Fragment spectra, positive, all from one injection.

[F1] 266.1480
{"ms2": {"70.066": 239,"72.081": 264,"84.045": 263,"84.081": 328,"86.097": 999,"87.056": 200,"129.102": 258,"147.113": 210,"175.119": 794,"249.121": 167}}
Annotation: Neutral losses: NH3 to 249.121. Fragments with one fitting formula: 147.113 C6H15N2O2+, 129.102 C6H13N2O+, 87.056 C3H7N2O+, 86.097 C5H12N+, 84.081 C5H10N+, 84.045 C4H6NO+, 72.081 C4H10N+, 70.066 C4H8N+. Elutes at 1.3 min.

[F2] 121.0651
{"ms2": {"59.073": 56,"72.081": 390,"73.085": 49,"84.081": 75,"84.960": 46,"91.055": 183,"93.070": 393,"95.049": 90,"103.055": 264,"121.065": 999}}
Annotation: Neutral losses: H2O to 103.055, CO to 93.070, CH2O to 91.055. Fragments with one fitting formula: 103.055 C8H7+, 95.049 C6H7O+, 93.070 C7H9+, 91.055 C7H7+, 72.081 C4H10N+. Elutes at 1.3 min.

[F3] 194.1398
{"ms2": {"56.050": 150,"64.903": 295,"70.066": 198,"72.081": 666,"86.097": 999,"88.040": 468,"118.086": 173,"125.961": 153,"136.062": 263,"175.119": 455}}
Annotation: C9H16N5+; most likely C9H15N5 as [M+H]+. No structure assigned. Confidence 0.76. Elutes at 1.3 min.
Peak assignments: m/z 136.062 C5H6N5+; m/z 86.097 C5H12N+; m/z 72.081 C4H10N+; m/z 70.066 C4H8N+; m/z 56.050 C3H6N+

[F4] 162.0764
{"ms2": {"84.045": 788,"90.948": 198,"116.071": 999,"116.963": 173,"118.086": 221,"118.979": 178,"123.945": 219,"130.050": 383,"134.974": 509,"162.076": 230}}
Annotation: [M+H]+ of C6H11NO4; best candidate, uncertain: Glutamic acid gamma methyl ester, COC(=O)CCC(N)C(=O)O. Confidence 0.56. Elutes at 1.4 min.
Possible structures for C6H11NO4 [M+H]+ (probability): Glutamic acid gamma methyl ester, COC(=O)CCC(N)C(=O)O, p=0.56; methyl glutamate, COC(=O)C(N)CCC(=O)O, p=0.07; COC(=O)CCC(O)C(N)=O (in silico), p=0.03; something else, p=0.34
Peak assignments: m/z 162.076 C6H12NO4+ precursor; m/z 130.050 C5H8NO3+; m/z 118.086 C5H12NO2+; m/z 116.071 C5H10NO2+; m/z 84.045 C4H6NO+

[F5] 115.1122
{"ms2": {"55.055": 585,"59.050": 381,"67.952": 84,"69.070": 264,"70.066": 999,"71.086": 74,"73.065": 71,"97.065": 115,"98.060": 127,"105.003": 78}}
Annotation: Neutral losses: C2H6O to 69.070, C4H8 to 59.050. Fragments with one fitting formula: 73.065 C4H9O+, 71.086 C5H11+, 70.066 C4H8N+, 69.070 C5H9+, 59.050 C3H7O+, 55.055 C4H7+. Elutes at 1.4 min.

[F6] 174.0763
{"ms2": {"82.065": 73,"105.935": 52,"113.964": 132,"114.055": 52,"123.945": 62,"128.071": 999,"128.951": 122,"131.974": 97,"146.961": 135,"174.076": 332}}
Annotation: C7H12NO4+; most likely C7H11NO4 as [M+H]+. No structure assigned. Confidence 0.85. Elutes at 1.4 min.
Peak assignments: m/z 174.076 C7H12NO4+ precursor; m/z 128.071 C6H10NO2+; m/z 114.055 C5H8NO2+; m/z 82.065 C5H8N+

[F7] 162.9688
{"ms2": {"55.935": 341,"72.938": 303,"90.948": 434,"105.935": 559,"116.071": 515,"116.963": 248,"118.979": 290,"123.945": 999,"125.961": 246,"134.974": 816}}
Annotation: Likely inorganic or metal-containing ion. Confidence 0.80. Elutes at 1.4 min.

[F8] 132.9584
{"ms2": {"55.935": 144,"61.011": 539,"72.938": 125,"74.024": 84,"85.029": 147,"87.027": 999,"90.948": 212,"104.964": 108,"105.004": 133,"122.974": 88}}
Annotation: Likely inorganic or metal-containing ion. This scan alone may not settle the call. Confidence 0.78. Elutes at 1.4 min.

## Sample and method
Species: Pavona decussata
Mass spectrometer: ThermoTM Q-ExactiveTM mass spectrometer
Preparation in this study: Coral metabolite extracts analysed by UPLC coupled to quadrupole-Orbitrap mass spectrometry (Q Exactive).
Material: coral
Dataset: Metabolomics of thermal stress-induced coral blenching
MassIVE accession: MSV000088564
